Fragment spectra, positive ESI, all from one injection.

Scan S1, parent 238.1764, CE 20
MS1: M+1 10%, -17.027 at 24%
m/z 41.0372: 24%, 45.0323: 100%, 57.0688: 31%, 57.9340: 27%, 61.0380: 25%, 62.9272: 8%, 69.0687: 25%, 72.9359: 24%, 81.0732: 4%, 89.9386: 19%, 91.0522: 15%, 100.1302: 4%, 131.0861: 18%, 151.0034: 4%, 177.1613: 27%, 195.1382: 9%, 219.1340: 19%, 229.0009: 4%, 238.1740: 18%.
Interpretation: Tentative composition C14H24NO2+. This scan alone may not settle the call. RT = 10.6 min.
Peak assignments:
- 195.1382: C12H19O2+ (loss of C2H5N)
- 177.1613: C13H21+ (loss of CH3NO2)
- 91.0522: C7H7+
- 69.0687: C5H9+
- 57.0688: C4H9+
- 45.0323: C2H5O+
- 41.0372: C3H5+
Structure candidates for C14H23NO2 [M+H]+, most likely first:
- Piroctone, Cc1cc(CC(C)CC(C)(C)C)n(O)c(=O)c1 (0.13)
- none of these (0.87)

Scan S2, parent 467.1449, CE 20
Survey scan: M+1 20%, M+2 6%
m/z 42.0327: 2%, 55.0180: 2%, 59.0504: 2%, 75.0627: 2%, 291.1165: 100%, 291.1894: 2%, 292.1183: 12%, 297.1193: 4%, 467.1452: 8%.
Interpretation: Tentative composition C20H28NaO11+. RT = 10.6 min.
Peak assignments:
- 467.1452: C20H28NaO11+ (precursor)
- 297.1193: C11H21O9+
- 291.1165: C14H20NaO5+

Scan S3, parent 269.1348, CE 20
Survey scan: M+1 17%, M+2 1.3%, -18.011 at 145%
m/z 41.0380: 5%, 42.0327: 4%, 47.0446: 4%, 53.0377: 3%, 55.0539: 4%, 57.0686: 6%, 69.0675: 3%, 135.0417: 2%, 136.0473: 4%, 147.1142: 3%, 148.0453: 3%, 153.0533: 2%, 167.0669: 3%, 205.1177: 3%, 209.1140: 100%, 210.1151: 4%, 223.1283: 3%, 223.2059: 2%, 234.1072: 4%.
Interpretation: Tentative composition C14H21O5+. RT = 10.6 min.
Peak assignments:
- 209.1140: C12H17O3+ (loss of C2H4O2)
- 57.0686: C4H9+
- 41.0380: C3H5+
Structure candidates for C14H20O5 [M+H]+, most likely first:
- CCCCCc1oc(CCC(=O)O)c(C(=O)O)c1C (0.48)
- none of these (0.52)

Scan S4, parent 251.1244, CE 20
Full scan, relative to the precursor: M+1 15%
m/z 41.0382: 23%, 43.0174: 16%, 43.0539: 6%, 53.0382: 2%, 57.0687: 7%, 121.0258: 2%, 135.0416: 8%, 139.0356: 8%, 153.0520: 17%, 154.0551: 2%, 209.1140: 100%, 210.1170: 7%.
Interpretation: Composition C14H19O4+; not identified further. This scan alone may not settle the call. RT = 10.6 min.
Peak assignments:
- 209.1140: C12H17O3+ (loss of C2H2O)
- 153.0520: C8H9O3+ (loss of C6H10O)
- 135.0416: C8H7O2+
- 57.0687: C4H9+
- 43.0539: C3H7+
- 43.0174: C2H3O+
- 41.0382: C3H5+

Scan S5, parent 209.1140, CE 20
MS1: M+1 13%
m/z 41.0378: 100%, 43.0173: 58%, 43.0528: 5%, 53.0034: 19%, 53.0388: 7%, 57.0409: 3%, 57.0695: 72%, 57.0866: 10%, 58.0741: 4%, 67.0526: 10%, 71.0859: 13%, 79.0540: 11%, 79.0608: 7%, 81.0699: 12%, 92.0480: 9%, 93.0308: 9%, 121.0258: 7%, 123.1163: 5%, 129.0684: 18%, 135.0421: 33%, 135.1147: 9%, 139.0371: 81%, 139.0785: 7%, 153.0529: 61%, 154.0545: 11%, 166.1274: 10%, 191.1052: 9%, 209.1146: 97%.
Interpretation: C12H17O3+; most likely C12H16O3 as [M+H]+. No structure assigned. RT = 10.7 min.
Peak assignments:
- 209.1146: C12H17O3+ (precursor)
- 191.1052: C12H15O2+ (loss of H2O)
- 153.0529: C8H9O3+ (loss of C4H8)
- 139.0371: C7H7O3+ (loss of C5H10)
- 135.1147: C10H15+ (loss of C2H2O3)
- 135.0421: C8H7O2+ (loss of C4H10O)
- 129.0684: C10H9+ (loss of C2H8O3)
- 123.1163: C9H15+ (loss of C3H2O3)
- 81.0699: C6H9+
- 79.0540: C6H7+
- 71.0859: C5H11+
- 67.0526: C5H7+
- 57.0695: C4H9+
- 53.0388: C4H5+
- 53.0034: C3HO+
- 43.0528: C3H7+
- 43.0173: C2H3O+
- 41.0378: C3H5+

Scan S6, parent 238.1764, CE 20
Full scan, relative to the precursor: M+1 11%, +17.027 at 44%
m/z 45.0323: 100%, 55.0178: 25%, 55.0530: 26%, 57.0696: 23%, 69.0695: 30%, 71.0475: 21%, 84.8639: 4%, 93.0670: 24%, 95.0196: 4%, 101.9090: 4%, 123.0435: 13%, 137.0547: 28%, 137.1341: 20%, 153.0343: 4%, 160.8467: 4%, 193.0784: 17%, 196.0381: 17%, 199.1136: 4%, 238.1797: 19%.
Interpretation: Tentative composition C14H24NO2+. This scan alone may not settle the call. RT = 10.6 min.
Peak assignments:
- 238.1797: C14H24NO2+ (precursor)
- 123.0435: C7H7O2+
- 71.0475: C4H7O+
- 69.0695: C5H9+
- 57.0696: C4H9+
- 55.0530: C4H7+
- 55.0178: C3H3O+
- 45.0323: C2H5O+
Structure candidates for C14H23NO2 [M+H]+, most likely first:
- Piroctone, Cc1cc(CC(C)CC(C)(C)C)n(O)c(=O)c1 (0.13)
- none of these (0.87)

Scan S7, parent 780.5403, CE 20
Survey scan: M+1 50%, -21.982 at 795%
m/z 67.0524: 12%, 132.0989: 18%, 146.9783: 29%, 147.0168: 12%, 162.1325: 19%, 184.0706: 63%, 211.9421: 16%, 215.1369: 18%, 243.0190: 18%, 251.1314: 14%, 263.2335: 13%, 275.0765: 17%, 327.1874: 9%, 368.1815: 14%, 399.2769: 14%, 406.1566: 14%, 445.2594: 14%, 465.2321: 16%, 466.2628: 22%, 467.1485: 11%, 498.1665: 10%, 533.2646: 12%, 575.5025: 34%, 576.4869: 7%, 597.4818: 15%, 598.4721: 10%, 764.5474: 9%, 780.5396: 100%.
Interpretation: Tentative composition C42H80NNaO8P+. Likely class: Glycerophospholipids. Another ion of the same compound would help confirm this. RT = 10.6 min.
Peak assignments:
- 780.5396: C42H80NNaO8P+ (precursor)
- 466.2628: C23H42NNaO5P+
- 465.2321: C23H39NaO6P+
- 147.0168: C3H9NaO3P+

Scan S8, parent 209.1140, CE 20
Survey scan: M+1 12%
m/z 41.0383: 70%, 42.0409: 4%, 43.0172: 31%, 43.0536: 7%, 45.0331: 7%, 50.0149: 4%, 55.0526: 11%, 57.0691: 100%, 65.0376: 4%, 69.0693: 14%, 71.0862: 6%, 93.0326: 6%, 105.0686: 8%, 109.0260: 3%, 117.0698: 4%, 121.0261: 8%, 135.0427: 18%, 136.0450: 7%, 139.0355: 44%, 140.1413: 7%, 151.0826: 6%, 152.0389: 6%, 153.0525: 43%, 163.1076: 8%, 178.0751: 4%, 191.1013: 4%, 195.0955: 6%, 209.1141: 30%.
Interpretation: C12H17O3+; most likely C12H16O3 as [M+H]+. No structure assigned. RT = 10.7 min.
Peak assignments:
- 209.1141: C12H17O3+ (precursor)
- 153.0525: C8H9O3+ (loss of C4H8)
- 135.0427: C8H7O2+ (loss of C4H10O)
- 121.0261: C7H5O2+ (loss of C5H12O)
- 117.0698: C9H9+ (loss of C3H8O3)
- 105.0686: C8H9+
- 93.0326: C6H5O+
- 71.0862: C5H11+
- 69.0693: C5H9+
- 65.0376: C5H5+
- 57.0691: C4H9+
- 55.0526: C4H7+
- 45.0331: C2H5O+
- 43.0536: C3H7+
- 43.0172: C2H3O+
- 41.0383: C3H5+

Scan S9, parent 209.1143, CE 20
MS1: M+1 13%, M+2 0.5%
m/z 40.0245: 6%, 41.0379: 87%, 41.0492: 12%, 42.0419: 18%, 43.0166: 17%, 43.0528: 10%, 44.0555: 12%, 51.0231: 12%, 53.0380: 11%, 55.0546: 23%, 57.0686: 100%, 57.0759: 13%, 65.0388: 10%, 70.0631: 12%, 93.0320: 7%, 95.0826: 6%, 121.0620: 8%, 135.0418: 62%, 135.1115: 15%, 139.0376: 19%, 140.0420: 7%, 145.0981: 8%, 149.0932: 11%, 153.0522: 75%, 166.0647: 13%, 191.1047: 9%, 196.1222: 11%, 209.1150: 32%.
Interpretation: Tentative composition C12H17O3+. RT = 10.6 min.
Peak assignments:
- 209.1150: C12H17O3+ (precursor)
- 191.1047: C12H15O2+ (loss of H2O)
- 153.0522: C8H9O3+ (loss of C4H8)
- 139.0376: C7H7O3+ (loss of C5H10)
- 135.0418: C8H7O2+ (loss of C4H10O)
- 93.0320: C6H5O+
- 65.0388: C5H5+
- 57.0686: C4H9+
- 55.0546: C4H7+
- 53.0380: C4H5+
- 51.0231: C4H3+
- 43.0528: C3H7+
- 43.0166: C2H3O+
- 41.0379: C3H5+

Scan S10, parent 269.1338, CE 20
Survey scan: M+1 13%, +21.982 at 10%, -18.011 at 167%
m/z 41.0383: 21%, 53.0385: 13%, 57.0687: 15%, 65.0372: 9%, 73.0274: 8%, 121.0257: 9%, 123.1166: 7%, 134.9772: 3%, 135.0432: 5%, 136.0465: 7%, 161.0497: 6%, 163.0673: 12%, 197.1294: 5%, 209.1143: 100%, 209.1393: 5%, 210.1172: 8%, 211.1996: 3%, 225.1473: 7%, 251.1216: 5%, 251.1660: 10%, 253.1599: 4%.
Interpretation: Losses from the precursor: C2H4O2 to 209.1143. Fragments with one fitting formula: 73.0274 C3H5O2+, 57.0687 C4H9+, 41.0383 C3H5+. RT = 10.6 min

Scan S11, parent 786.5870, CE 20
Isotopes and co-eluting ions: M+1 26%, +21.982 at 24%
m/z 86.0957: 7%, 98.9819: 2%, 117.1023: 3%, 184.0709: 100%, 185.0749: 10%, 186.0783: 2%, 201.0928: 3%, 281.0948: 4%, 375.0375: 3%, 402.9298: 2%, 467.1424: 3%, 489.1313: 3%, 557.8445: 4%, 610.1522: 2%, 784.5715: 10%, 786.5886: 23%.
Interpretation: Tentative composition C44H85NO8P+. Likely class: Glycerophospholipids. This scan alone may not settle the call. RT = 10.7 min.
Peak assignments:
- 786.5886: C44H85NO8P+ (precursor)
- 184.0709: C5H15NO4P+
- 86.0957: C5H12N+

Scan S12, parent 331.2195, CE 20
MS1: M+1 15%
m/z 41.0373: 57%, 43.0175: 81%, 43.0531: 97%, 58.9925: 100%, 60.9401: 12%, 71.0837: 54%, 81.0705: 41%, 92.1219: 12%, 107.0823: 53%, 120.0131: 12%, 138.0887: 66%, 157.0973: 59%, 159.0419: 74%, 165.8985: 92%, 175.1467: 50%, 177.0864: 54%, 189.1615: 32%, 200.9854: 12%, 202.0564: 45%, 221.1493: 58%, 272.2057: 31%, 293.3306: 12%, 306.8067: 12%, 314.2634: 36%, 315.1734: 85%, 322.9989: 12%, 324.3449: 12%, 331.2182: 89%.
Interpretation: Fragments with one fitting formula: 81.0705 C6H9+, 71.0837 C5H11+, 43.0531 C3H7+, 43.0175 C2H3O+, 41.0373 C3H5+. RT = 10.6 min

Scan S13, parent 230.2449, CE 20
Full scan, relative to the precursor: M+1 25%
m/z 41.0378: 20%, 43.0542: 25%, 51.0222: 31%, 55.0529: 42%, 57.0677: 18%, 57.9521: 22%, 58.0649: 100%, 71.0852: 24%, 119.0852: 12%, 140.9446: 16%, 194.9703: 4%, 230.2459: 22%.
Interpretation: C14H32NO+; most likely C14H31NO as [M+H]+. No structure assigned. RT = 10.7 min.
Peak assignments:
- 230.2459: C14H32NO+ (precursor)
- 71.0852: C5H11+
- 58.0649: C3H8N+
- 57.0677: C4H9+
- 55.0529: C4H7+
- 43.0542: C3H7+
- 41.0378: C3H5+
Structure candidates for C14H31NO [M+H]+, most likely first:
- 3-undecoxypropan-1-amine, CCCCCCCCCCCOCCCN (in silico) (0.12)
- none of these (0.88)

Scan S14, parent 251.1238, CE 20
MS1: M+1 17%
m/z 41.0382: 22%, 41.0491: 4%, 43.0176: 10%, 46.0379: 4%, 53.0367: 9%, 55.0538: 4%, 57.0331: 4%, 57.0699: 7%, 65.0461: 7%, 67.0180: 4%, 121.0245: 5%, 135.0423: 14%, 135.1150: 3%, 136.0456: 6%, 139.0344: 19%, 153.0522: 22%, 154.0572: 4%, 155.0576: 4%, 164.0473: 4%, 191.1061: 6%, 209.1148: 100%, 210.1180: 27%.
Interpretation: Tentative composition C14H19O4+. This scan alone may not settle the call. RT = 10.6 min.
Peak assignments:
- 209.1148: C12H17O3+ (loss of C2H2O)
- 191.1061: C12H15O2+ (loss of C2H4O2)
- 153.0522: C8H9O3+ (loss of C6H10O)
- 135.0423: C8H7O2+
- 57.0699: C4H9+
- 57.0331: C3H5O+
- 53.0367: C4H5+
- 43.0176: C2H3O+
- 41.0382: C3H5+

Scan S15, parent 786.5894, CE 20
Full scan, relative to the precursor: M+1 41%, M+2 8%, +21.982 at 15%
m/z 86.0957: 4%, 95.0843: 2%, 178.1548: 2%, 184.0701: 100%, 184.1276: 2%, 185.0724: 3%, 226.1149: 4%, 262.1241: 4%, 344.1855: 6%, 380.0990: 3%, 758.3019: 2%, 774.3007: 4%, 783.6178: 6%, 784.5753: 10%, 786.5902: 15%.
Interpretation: Composition C44H85NO8P+; not identified further. Likely class: Glycerophospholipids. This scan alone may not settle the call. RT = 10.7 min

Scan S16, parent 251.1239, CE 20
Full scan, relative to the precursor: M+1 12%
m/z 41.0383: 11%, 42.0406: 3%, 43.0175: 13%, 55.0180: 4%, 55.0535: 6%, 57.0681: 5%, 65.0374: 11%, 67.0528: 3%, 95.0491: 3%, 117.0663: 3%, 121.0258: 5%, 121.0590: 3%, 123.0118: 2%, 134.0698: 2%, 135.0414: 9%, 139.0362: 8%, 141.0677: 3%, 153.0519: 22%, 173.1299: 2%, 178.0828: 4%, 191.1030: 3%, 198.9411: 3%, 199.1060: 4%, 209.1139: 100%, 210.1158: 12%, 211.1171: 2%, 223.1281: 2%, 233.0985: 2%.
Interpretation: Tentative composition C14H19O4+. This scan alone may not settle the call. RT = 10.6 min.
Peak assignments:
- 209.1139: C12H17O3+ (loss of C2H2O)
- 65.0374: C5H5+
- 57.0681: C4H9+
- 55.0535: C4H7+
- 43.0175: C2H3O+
- 41.0383: C3H5+

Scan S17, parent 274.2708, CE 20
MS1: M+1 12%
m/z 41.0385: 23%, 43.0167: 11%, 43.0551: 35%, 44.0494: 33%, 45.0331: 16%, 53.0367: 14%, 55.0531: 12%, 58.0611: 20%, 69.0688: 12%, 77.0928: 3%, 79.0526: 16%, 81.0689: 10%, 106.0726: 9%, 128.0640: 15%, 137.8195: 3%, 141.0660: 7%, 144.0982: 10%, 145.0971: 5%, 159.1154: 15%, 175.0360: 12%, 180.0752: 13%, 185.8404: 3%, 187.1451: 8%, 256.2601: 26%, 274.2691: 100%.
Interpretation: Formula candidates: C16H36NO2+ (60% of fragment height). If right, neutral C16H35NO2, [M+H]+. If C16H36NO2+: peaks explained: 256.2601 C16H34NO+, 81.0689 C6H9+, 79.0526 C6H7+, 69.0688 C5H9+, 55.0531 C4H7+, 53.0367 C4H5+, 45.0331 C2H5O+, 44.0494 C2H6N+, 43.0551 C3H7+, 43.0167 C2H3O+, 41.0385 C3H5+. Losses from the precursor: H2O to 256.2601. RT = 10.7 min

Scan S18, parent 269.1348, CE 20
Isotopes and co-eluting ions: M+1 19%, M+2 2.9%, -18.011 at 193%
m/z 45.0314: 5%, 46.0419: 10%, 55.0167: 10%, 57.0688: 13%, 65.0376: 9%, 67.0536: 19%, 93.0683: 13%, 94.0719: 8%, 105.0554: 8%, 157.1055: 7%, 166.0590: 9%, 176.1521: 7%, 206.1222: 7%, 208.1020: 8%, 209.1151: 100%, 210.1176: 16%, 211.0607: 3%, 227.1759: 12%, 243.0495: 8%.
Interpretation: Tentative composition C14H21O5+. Another ion of the same compound would help confirm this. RT = 10.6 min.
Peak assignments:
- 209.1151: C12H17O3+ (loss of C2H4O2)
- 105.0554: C4H9O3+
- 93.0683: C7H9+
- 67.0536: C5H7+
- 65.0376: C5H5+
- 57.0688: C4H9+
- 55.0167: C3H3O+
- 45.0314: C2H5O+

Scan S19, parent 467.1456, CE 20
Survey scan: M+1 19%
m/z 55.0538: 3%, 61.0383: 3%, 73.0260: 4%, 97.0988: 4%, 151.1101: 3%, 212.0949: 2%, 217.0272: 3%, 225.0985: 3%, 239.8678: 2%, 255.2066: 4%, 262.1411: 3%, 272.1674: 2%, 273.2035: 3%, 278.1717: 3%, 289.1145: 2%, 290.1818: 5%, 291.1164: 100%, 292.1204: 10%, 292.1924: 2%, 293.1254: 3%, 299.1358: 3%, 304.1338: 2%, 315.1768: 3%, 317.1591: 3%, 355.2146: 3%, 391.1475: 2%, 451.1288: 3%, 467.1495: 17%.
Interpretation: Tentative composition C20H28NaO11+. RT = 10.6 min.
Peak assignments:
- 467.1495: C20H28NaO11+ (precursor)
- 291.1164: C14H20NaO5+

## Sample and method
Species: Homo sapiens
Acquired on: Bruker TIMS tof MS
Material: urine
Extract: FASP filtrate
Run details: chromatography: Reversed phase; Bruker Intensity Solo 1.8 C18-2 (2.1 × 100 mm 1.8 μm 90 Å); factor: Metabolite peak Area
Data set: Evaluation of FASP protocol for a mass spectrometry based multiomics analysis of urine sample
